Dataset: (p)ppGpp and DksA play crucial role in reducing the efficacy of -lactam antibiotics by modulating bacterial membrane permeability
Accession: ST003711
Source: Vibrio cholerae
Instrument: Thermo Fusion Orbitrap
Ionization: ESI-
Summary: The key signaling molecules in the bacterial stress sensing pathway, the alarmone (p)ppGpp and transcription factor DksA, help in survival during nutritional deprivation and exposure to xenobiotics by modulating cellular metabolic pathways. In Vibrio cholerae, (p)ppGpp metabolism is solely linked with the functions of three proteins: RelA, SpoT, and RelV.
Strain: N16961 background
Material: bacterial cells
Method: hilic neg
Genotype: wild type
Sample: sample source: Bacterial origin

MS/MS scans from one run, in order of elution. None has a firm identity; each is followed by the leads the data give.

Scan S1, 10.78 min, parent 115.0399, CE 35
59.0135=100 [C2H3O2-]
71.0497=82 [C4H7O-]
115.0392=67 [C5H7O3- (precursor)]
94.0069=61
54.9356=58
What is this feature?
Best ion formula, uncertain: C5H7O3-. The spectrum may be mixed.

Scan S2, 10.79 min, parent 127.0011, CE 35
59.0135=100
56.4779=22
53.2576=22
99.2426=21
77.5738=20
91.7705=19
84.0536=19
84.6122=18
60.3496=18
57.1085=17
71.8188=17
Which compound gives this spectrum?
Best ion formula, uncertain: C3H4NaO4-. Another ion of the same compound would help confirm this. Much of the strong signal is not assigned to this ion.

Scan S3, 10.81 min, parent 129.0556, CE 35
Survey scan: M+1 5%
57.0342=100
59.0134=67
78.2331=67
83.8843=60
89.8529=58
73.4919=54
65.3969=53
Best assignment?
Best ion formula, uncertain: C6H9O3-. Much of the strong signal is not assigned to this ion.
